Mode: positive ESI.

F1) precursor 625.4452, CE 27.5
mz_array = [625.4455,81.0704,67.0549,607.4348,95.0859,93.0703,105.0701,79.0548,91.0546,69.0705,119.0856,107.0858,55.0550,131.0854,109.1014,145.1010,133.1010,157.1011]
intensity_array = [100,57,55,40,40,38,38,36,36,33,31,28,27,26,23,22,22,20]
label = ["C39H61O6+ (precursor)","C6H9+","C5H7+","C39H59O5+ (loss of H2O)","C7H11+","C7H9+","C8H9+","C6H7+","C7H7+","C5H9+","C9H11+","C8H11+","C4H7+","C10H11+","C8H13+","C11H13+","C10H13+","C12H13+"]
Interpretation: Best ion formula, uncertain: C39H61O6+. (p = 0.81).

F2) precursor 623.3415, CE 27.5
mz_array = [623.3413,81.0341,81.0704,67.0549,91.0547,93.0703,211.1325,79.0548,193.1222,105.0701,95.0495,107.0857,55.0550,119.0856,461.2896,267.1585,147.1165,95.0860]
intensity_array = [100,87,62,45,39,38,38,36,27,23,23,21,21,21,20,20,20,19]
label = ["C33H51O11+ (precursor)","C5H5O+","C6H9+","C5H7+","C7H7+","C7H9+","C12H19O3+","C6H7+","C12H17O2+","C8H9+","C6H7O+","C8H11+","C4H7+","C9H11+","C27H41O6+ (loss of C6H10O5)","C15H23O4+","C11H15+","C7H11+"]
Interpretation: Best ion formula, uncertain: C33H51O11+. (p = 0.56).

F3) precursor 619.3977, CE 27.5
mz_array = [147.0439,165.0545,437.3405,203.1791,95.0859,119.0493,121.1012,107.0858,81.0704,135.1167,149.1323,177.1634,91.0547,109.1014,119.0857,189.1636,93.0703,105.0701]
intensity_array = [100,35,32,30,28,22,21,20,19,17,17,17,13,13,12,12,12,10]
label = ["C9H7O2+","C9H9O3+","C30H45O2+ (loss of C9H10O4)","C15H23+","C7H11+","C8H7O+","C9H13+","C8H11+","C6H9+","C10H15+","C11H17+","C13H21+","C7H7+","C8H13+","C9H11+","C14H21+","C7H9+","C8H9+"]
Interpretation: [M+H]+ of C39H54O6; a weak lead is 3-O-cis-Coumaroylmaslinic acid, CC1(C)CCC2(C(=O)O)CCC3(C)C(=CCC4C5(C)CC(O)C(OC(=O)C=Cc6ccc(O)cc6)C(C)(C)C5CCC43C)C2C1 or something close to it. Likely class: Prenol lipids. (p = 0.51).
Structure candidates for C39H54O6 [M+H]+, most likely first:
- 3-O-cis-Coumaroylmaslinic acid, CC1(C)CCC2(C(=O)O)CCC3(C)C(=CCC4C5(C)CC(O)C(OC(=O)C=Cc6ccc(O)cc6)C(C)(C)C5CCC43C)C2C1 (12%)
- CC1CCC2(C(=O)O)CCC3(C)C(=CCC4C5(C)CC(O)C(OC(=O)C=Cc6ccc(O)cc6)C(C)(C)C5CCC43C)C2C1C (7%)
- coumaroylhederagenin, CC1(C)CCC2(C(=O)O)CCC3(C)C(=CCC4C5(C)CCC(O)C(C)(COC(=O)C=Cc6ccc(O)cc6)C5CCC43C)C2C1 (3%)
- not listed (78%)

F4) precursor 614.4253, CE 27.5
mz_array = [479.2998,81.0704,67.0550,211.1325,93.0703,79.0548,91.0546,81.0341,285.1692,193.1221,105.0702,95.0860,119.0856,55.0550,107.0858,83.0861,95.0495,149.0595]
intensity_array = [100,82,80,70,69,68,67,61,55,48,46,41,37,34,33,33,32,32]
label = ["","C6H9+","C5H7+","C12H19O3+","C7H9+","C6H7+","C7H7+","C5H5O+","C15H25O5+","C12H17O2+","C8H9+","C7H11+","C9H11+","C4H7+","C8H11+","C6H11+","C6H7O+","C9H9O2+"]
Interpretation: C33H60NO9+; most likely C33H56O9 as [M+NH4]+. No structure assigned. (p = 0.81).

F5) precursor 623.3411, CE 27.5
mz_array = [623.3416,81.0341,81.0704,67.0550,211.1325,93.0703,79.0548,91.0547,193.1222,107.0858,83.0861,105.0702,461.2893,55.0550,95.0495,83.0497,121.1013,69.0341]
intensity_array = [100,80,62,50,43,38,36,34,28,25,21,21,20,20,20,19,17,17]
label = ["C33H51O11+ (precursor)","C5H5O+","C6H9+","C5H7+","C12H19O3+","C7H9+","C6H7+","C7H7+","C12H17O2+","C8H11+","C6H11+","C8H9+","C27H41O6+ (loss of C6H10O5)","C4H7+","C6H7O+","C5H7O+","C9H13+","C4H5O+"]
Interpretation: Best ion formula, uncertain: C33H51O11+. (p = 0.56).

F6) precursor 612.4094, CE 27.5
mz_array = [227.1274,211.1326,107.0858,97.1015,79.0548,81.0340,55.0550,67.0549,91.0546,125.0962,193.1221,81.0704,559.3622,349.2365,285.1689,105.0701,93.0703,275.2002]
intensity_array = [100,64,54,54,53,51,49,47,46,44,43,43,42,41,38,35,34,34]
label = ["C12H19O4+","C12H19O3+","C8H11+","C7H13+","C6H7+","C5H5O+","C4H7+","C5H7+","C7H7+","C8H13O+","C12H17O2+","C6H9+","C33H51O7+ (loss of 2 H2O + NH3)","C21H33O4+","C15H25O5+","C8H9+","C7H9+","C18H27O2+"]
Interpretation: Best ion formula, uncertain: C33H58NO9+. (p = 0.59).

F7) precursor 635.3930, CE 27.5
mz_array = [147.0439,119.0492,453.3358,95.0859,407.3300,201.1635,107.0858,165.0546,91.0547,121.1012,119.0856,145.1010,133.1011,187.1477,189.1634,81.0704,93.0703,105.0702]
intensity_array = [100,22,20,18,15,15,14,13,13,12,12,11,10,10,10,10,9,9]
label = ["C9H7O2+","C8H7O+","C30H45O3+ (loss of C9H10O4)","C7H11+","C29H43O+","C15H21+","C8H11+","C9H9O3+","C7H7+","C9H13+","C9H11+","C11H13+","C10H13+","C14H19+","C14H21+","C6H9+","C7H9+","C8H9+"]
Interpretation: [M+H]+ of C39H54O7; a weak lead is 3-O-Coumaroylarjunolic acid, CC1(C)CCC2(C(=O)O)CCC3(C)C(=CCC4C5(C)CC(O)C(OC(=O)C=Cc6ccc(O)cc6)C(C)(CO)C5CCC43C)C2C1 or something close to it. (p = 0.51).
Structure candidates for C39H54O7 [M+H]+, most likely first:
- 3-O-trans-p-coumaroyltormentic acid, CC1CCC2(C(=O)O)CCC3(C)C(=CCC4C5(C)CC(O)C(OC(=O)C=Cc6ccc(O)cc6)C(C)(C)C5CCC43C)C2C1(C)O (17%)
- 3-O-Coumaroylarjunolic acid, CC1(C)CCC2(C(=O)O)CCC3(C)C(=CCC4C5(C)CC(O)C(OC(=O)C=Cc6ccc(O)cc6)C(C)(CO)C5CCC43C)C2C1 (4%)
- CC1(C)CCC2(C(=O)O)CCC3(C)C(=CCC4C5(C)CC(O)C(O)C(C)(COC(=O)C=Cc6ccc(O)cc6)C5CCC43C)C2C1 (4%)
- 3-O-Coumaroylasiatic acid, CC1CCC2(C(=O)O)CCC3(C)C(=CCC4C5(C)CC(O)C(OC(=O)C=Cc6ccc(O)cc6)C(C)(CO)C5CCC43C)C2C1C (3%)
- not listed (72%)

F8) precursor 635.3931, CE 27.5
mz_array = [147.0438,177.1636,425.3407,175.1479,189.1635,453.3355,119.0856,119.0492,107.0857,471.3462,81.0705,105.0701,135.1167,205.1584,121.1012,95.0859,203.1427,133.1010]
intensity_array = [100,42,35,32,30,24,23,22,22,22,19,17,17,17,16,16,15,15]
label = ["C9H7O2+","C13H21+","C29H45O2+","C13H19+","C14H21+","C30H45O3+ (loss of C9H10O4)","C9H11+","C8H7O+","C8H11+","C30H47O4+ (loss of C9H8O3)","C6H9+","C8H9+","C10H15+","C14H21O+","C9H13+","C7H11+","C14H19O+","C10H13+"]
Interpretation: [M+H]+ of C39H54O7; a weak lead is 3-O-Coumaroylarjunolic acid, CC1(C)CCC2(C(=O)O)CCC3(C)C(=CCC4C5(C)CC(O)C(OC(=O)C=Cc6ccc(O)cc6)C(C)(CO)C5CCC43C)C2C1 or something close to it. (p = 0.50).
Structure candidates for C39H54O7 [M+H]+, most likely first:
- 3-O-trans-p-coumaroyltormentic acid, CC1CCC2(C(=O)O)CCC3(C)C(=CCC4C5(C)CC(O)C(OC(=O)C=Cc6ccc(O)cc6)C(C)(C)C5CCC43C)C2C1(C)O (17%)
- 3-O-Coumaroylarjunolic acid, CC1(C)CCC2(C(=O)O)CCC3(C)C(=CCC4C5(C)CC(O)C(OC(=O)C=Cc6ccc(O)cc6)C(C)(CO)C5CCC43C)C2C1 (4%)
- CC1(C)CCC2(C(=O)O)CCC3(C)C(=CCC4C5(C)CC(O)C(O)C(C)(COC(=O)C=Cc6ccc(O)cc6)C5CCC43C)C2C1 (4%)
- 3-O-Coumaroylasiatic acid, CC1CCC2(C(=O)O)CCC3(C)C(=CCC4C5(C)CC(O)C(OC(=O)C=Cc6ccc(O)cc6)C(C)(CO)C5CCC43C)C2C1C (3%)
- not listed (72%)

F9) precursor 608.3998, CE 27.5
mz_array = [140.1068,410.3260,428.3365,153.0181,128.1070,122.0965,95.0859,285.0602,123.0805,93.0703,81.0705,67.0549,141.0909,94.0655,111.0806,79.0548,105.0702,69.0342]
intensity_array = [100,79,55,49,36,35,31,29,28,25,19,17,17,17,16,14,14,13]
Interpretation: Losses from the precursor: C6H12O6 to 428.3365. Formula candidates: C30H58NO11+ 0.66. Assuming C30H58NO11+: peaks explained: 428.3365 C24H46NO5+, 410.3260 C24H44NO4+, 285.0602 C12H13O8+, 153.0181 C7H5O4+, 141.0909 C8H13O2+, 123.0805 C8H11O+, 111.0806 C7H11O+, 105.0702 C8H9+, 95.0859 C7H11+, 93.0703 C7H9+, 81.0705 C6H9+, 79.0548 C6H7+, 69.0342 C4H5O+, 67.0549 C5H7+.

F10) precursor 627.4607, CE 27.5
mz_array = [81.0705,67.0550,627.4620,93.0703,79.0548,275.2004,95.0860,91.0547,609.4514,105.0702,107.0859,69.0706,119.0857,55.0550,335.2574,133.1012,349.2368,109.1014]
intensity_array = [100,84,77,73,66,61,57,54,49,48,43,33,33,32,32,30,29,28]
label = ["C6H9+","C5H7+","C39H63O6+ (precursor)","C7H9+","C6H7+","C18H27O2+","C7H11+","C7H7+","C39H61O5+ (loss of H2O)","C8H9+","C8H11+","C5H9+","C9H11+","C4H7+","C21H35O3+","C10H13+","C21H33O4+","C8H13+"]
Interpretation: Best ion formula, uncertain: C39H63O6+.

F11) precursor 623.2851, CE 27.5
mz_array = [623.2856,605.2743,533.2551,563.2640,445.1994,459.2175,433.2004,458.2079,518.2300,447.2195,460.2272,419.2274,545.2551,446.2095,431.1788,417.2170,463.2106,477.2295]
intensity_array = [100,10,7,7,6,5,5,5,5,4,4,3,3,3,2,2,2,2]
label = ["C36H39N4O6+ (precursor)","","C33H33N4O3+ (loss of C3H6O3)","C34H35N4O4+ (loss of C2H4O2)","C26H27N3O4+•","","C27H29O5+ (loss of C9H10N4O)","C27H28N3O4+ (loss of C9H11NO2)","C29H32N3O6+ (loss of C7H7N)","","C32H30NO2+ (loss of C4H9N3O4)","","C34H33N4O3+ (loss of C2H6O3)","","C34H23+ (loss of C2H16N4O6)","C26H29N2O3+","","C30H29N4O2+ (loss of C6H10O4)"]
Interpretation: C36H39N4O6+; most likely C36H38N4O6 as [M+H]+. No structure assigned. (p = 0.84).

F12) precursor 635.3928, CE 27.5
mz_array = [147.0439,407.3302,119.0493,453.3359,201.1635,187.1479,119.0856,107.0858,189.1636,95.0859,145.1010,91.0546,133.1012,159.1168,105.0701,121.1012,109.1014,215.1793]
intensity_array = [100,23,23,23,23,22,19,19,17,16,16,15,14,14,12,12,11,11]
label = ["C9H7O2+","C29H43O+","C8H7O+","C30H45O3+ (loss of C9H10O4)","C15H21+","C14H19+","C9H11+","C8H11+","C14H21+","C7H11+","C11H13+","C7H7+","C10H13+","C12H15+","C8H9+","C9H13+","C8H13+","C16H23+"]
Interpretation: [M+H]+ of C39H54O7; a weak lead is 3-O-Coumaroylarjunolic acid, CC1(C)CCC2(C(=O)O)CCC3(C)C(=CCC4C5(C)CC(O)C(OC(=O)C=Cc6ccc(O)cc6)C(C)(CO)C5CCC43C)C2C1 or something close to it. Likely class: Prenol lipids. (p = 0.51).
Structure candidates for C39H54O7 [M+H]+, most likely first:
- 3-O-trans-p-coumaroyltormentic acid, CC1CCC2(C(=O)O)CCC3(C)C(=CCC4C5(C)CC(O)C(OC(=O)C=Cc6ccc(O)cc6)C(C)(C)C5CCC43C)C2C1(C)O (17%)
- 3-O-Coumaroylarjunolic acid, CC1(C)CCC2(C(=O)O)CCC3(C)C(=CCC4C5(C)CC(O)C(OC(=O)C=Cc6ccc(O)cc6)C(C)(CO)C5CCC43C)C2C1 (4%)
- CC1(C)CCC2(C(=O)O)CCC3(C)C(=CCC4C5(C)CC(O)C(O)C(C)(COC(=O)C=Cc6ccc(O)cc6)C5CCC43C)C2C1 (4%)
- 3-O-Coumaroylasiatic acid, CC1CCC2(C(=O)O)CCC3(C)C(=CCC4C5(C)CC(O)C(OC(=O)C=Cc6ccc(O)cc6)C(C)(CO)C5CCC43C)C2C1C (3%)
- not listed (72%)

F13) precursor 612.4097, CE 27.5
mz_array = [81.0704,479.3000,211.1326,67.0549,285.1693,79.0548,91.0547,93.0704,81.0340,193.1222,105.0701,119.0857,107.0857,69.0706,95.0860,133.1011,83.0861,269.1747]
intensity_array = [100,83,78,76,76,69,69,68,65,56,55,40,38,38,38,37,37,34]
label = ["C6H9+","C27H43O7+ (loss of C6H15NO2)","C12H19O3+","C5H7+","C15H25O5+","C6H7+","C7H7+","C7H9+","C5H5O+","C12H17O2+","C8H9+","C9H11+","C8H11+","C5H9+","C7H11+","C10H13+","C6H11+","C15H25O4+"]
Interpretation: Best ion formula, uncertain: C33H58NO9+. (p = 0.63).

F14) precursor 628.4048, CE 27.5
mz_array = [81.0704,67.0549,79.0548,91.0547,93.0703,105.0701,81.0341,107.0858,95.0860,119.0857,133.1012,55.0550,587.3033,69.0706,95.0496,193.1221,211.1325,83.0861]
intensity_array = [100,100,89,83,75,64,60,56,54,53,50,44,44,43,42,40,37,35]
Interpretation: Small ions: 133.1012 C10H13+, 119.0857 C9H11+, 107.0858 C8H11+, 105.0701 C8H9+, 95.0860 C7H11+, 95.0496 C6H7O+, 93.0703 C7H9+, 91.0547 C7H7+, 83.0861 C6H11+, 81.0704 C6H9+, 81.0341 C5H5O+, 79.0548 C6H7+.

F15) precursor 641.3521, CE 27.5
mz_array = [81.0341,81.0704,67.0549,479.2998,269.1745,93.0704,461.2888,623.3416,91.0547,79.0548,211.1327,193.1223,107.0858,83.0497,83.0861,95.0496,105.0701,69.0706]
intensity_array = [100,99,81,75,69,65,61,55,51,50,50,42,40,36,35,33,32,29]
label = ["C5H5O+","C6H9+","C5H7+","C27H43O7+ (loss of C6H10O5)","C15H25O4+","C7H9+","C27H41O6+ (loss of C6H12O6)","C33H51O11+ (loss of H2O)","C7H7+","C6H7+","C12H19O3+","C12H17O2+","C8H11+","C5H7O+","C6H11+","C6H7O+","C8H9+","C5H9+"]
Interpretation: Best ion formula, uncertain: C33H53O12+. (p = 0.77).

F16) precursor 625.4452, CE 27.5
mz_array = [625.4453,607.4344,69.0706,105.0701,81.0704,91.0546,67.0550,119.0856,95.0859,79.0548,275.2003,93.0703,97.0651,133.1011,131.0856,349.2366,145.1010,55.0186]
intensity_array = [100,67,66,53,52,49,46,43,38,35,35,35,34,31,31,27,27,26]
label = ["C39H61O6+ (precursor)","C39H59O5+ (loss of H2O)","C5H9+","C8H9+","C6H9+","C7H7+","C5H7+","C9H11+","C7H11+","C6H7+","C18H27O2+","C7H9+","C6H9O+","C10H13+","C10H11+","C21H33O4+","C11H13+","C3H3O+"]
Interpretation: Best ion formula, uncertain: C39H61O6+. (p = 0.81).

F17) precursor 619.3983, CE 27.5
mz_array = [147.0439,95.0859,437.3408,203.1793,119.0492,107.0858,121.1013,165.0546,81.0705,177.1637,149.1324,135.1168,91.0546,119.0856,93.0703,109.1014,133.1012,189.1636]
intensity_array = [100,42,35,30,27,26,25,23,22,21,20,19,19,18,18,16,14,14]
label = ["C9H7O2+","C7H11+","C30H45O2+ (loss of C9H10O4)","C15H23+","C8H7O+","C8H11+","C9H13+","C9H9O3+","C6H9+","C13H21+","C11H17+","C10H15+","C7H7+","C9H11+","C7H9+","C8H13+","C10H13+","C14H21+"]
Interpretation: [M+H]+ of C39H54O6; a weak lead is 3-O-cis-Coumaroylmaslinic acid, CC1(C)CCC2(C(=O)O)CCC3(C)C(=CCC4C5(C)CC(O)C(OC(=O)C=Cc6ccc(O)cc6)C(C)(C)C5CCC43C)C2C1 or something close to it. (p = 0.51).
Structure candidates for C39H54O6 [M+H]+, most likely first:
- 3-O-cis-Coumaroylmaslinic acid, CC1(C)CCC2(C(=O)O)CCC3(C)C(=CCC4C5(C)CC(O)C(OC(=O)C=Cc6ccc(O)cc6)C(C)(C)C5CCC43C)C2C1 (12%)
- CC1CCC2(C(=O)O)CCC3(C)C(=CCC4C5(C)CC(O)C(OC(=O)C=Cc6ccc(O)cc6)C(C)(C)C5CCC43C)C2C1C (7%)
- coumaroylhederagenin, CC1(C)CCC2(C(=O)O)CCC3(C)C(=CCC4C5(C)CCC(O)C(C)(COC(=O)C=Cc6ccc(O)cc6)C5CCC43C)C2C1 (3%)
- not listed (78%)

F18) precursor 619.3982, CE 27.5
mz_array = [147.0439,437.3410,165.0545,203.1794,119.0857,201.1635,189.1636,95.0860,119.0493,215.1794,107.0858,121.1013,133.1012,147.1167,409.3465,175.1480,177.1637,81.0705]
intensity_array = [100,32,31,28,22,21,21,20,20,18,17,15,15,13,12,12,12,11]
label = ["C9H7O2+","C30H45O2+ (loss of C9H10O4)","C9H9O3+","C15H23+","C9H11+","C15H21+","C14H21+","C7H11+","C8H7O+","C16H23+","C8H11+","C9H13+","C10H13+","C11H15+","C29H45O+","C13H19+","C13H21+","C6H9+"]
Interpretation: [M+H]+ of C39H54O6; a weak lead is 3-O-cis-Coumaroylmaslinic acid, CC1(C)CCC2(C(=O)O)CCC3(C)C(=CCC4C5(C)CC(O)C(OC(=O)C=Cc6ccc(O)cc6)C(C)(C)C5CCC43C)C2C1 or something close to it. (p = 0.51).
Structure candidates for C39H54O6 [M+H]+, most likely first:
- 3-O-cis-Coumaroylmaslinic acid, CC1(C)CCC2(C(=O)O)CCC3(C)C(=CCC4C5(C)CC(O)C(OC(=O)C=Cc6ccc(O)cc6)C(C)(C)C5CCC43C)C2C1 (12%)
- CC1CCC2(C(=O)O)CCC3(C)C(=CCC4C5(C)CC(O)C(OC(=O)C=Cc6ccc(O)cc6)C(C)(C)C5CCC43C)C2C1C (7%)
- coumaroylhederagenin, CC1(C)CCC2(C(=O)O)CCC3(C)C(=CCC4C5(C)CCC(O)C(C)(COC(=O)C=Cc6ccc(O)cc6)C5CCC43C)C2C1 (3%)
- not listed (78%)

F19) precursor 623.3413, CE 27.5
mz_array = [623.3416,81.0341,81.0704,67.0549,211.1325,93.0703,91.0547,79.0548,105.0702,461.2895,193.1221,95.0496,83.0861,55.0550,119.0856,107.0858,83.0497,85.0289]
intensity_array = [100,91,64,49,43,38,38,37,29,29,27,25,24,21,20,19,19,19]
label = ["C33H51O11+ (precursor)","C5H5O+","C6H9+","C5H7+","C12H19O3+","C7H9+","C7H7+","C6H7+","C8H9+","C27H41O6+ (loss of C6H10O5)","C12H17O2+","C6H7O+","C6H11+","C4H7+","C9H11+","C8H11+","C5H7O+","C4H5O2+"]
Interpretation: Best ion formula, uncertain: C33H51O11+. (p = 0.56).

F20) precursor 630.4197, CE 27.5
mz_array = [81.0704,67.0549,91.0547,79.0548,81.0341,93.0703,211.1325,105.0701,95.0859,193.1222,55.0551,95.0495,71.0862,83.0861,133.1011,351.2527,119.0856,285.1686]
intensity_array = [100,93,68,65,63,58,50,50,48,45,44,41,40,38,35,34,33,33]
label = ["C6H9+","C5H7+","C7H7+","C6H7+","C5H5O+","C7H9+","C12H19O3+","C8H9+","C7H11+","C12H17O2+","C4H7+","C6H7O+","C5H11+","C6H11+","C10H13+","C21H35O4+","C9H11+",""]
Interpretation: Best ion formula, uncertain: C33H60NO10+. (p = 0.63).

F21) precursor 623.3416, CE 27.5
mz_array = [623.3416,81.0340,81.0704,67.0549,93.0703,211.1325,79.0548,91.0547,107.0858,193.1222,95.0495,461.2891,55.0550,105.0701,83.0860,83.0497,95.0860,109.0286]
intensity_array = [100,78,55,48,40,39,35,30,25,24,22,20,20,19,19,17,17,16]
label = ["C33H51O11+ (precursor)","C5H5O+","C6H9+","C5H7+","C7H9+","C12H19O3+","C6H7+","C7H7+","C8H11+","C12H17O2+","C6H7O+","C27H41O6+ (loss of C6H10O5)","C4H7+","C8H9+","C6H11+","C5H7O+","C7H11+","C6H5O2+"]
Interpretation: Best ion formula, uncertain: C33H51O11+. (p = 0.56).

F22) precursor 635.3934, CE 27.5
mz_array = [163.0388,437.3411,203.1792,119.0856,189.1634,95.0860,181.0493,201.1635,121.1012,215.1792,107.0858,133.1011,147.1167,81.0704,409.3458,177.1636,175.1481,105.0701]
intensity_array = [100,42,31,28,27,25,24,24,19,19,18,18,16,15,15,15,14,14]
label = ["C9H7O3+","C30H45O2+ (loss of C9H10O5)","C15H23+","C9H11+","C14H21+","C7H11+","C9H9O4+","C15H21+","C9H13+","C16H23+","C8H11+","C10H13+","C11H15+","C6H9+","C29H45O+","C13H21+","C13H19+","C8H9+"]
Interpretation: [M+H]+ of C39H54O7; a weak lead is CC1(C)CCC2(C(=O)O)CCC3(C)C(=CCC4C5(C)CC(O)C(OC(=O)C=Cc6ccc(O)c(O)c6)C(C)(C)C5CCC43C)C2C1 or something close to it. (p = 0.51).
Structure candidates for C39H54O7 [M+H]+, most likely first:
- 2-O-caffeoyl maslinic acid, CC1(C)CCC2(C(=O)O)CCC3(C)C(=CCC4C5(C)CC(OC(=O)C=Cc6ccc(O)c(O)c6)C(O)C(C)(C)C5CCC43C)C2C1 (8%)
- CC1(C)CCC2(C(=O)O)CCC3(C)C(=CCC4C5(C)CC(O)C(OC(=O)C=Cc6ccc(O)c(O)c6)C(C)(C)C5CCC43C)C2C1 (3%)
- not listed (89%)

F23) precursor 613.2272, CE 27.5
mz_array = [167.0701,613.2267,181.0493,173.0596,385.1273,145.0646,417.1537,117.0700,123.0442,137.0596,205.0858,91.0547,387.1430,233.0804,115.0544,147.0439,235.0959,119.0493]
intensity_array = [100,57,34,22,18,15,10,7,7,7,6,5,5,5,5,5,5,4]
label = ["C9H11O3+","C32H37O12+ (precursor)","C9H9O4+","C11H9O2+","C21H21O7+","C10H9O+","C22H25O8+ (loss of C10H12O4)","C9H9+","C7H7O2+","C8H9O2+","C12H13O3+","C7H7+","C21H23O7+","C13H13O4+","C9H7+","C9H7O2+","C13H15O4+","C8H7O+"]
Interpretation: Best ion formula, uncertain: C32H37O12+. (p = 0.82).

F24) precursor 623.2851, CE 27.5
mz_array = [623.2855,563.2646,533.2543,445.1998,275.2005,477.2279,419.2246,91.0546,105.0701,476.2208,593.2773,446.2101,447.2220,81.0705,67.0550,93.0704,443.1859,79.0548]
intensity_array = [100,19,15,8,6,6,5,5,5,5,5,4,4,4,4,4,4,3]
label = ["C36H39N4O6+ (precursor)","C34H35N4O4+ (loss of C2H4O2)","C33H33N4O3+ (loss of C3H6O3)","","C18H27O2+","","","C7H7+","C8H9+","","C35H37N4O5+ (loss of CH2O)","","","C6H9+","C5H7+","C7H9+","","C6H7+"]
Interpretation: Best ion formula, uncertain: C36H39N4O6+. (p = 0.63).

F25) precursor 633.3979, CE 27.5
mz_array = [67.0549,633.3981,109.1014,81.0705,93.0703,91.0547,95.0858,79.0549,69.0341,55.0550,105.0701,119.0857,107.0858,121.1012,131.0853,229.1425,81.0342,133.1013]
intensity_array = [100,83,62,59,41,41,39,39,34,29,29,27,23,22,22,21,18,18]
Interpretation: Small ions: 133.1013 C10H13+, 131.0853 C10H11+, 121.1012 C9H13+, 119.0857 C9H11+, 109.1014 C8H13+, 107.0858 C8H11+, 105.0701 C8H9+, 95.0858 C7H11+, 93.0703 C7H9+, 91.0547 C7H7+, 81.0705 C6H9+, 79.0549 C6H7+, 69.0341 C4H5O+.

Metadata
Study organism: Quercus aliena var. acutiserrata
Acquired on: Q Exactive
Title: Reference metabolome of Quercus aliena var. acutiserrata, several tissues, redundant spectra removed
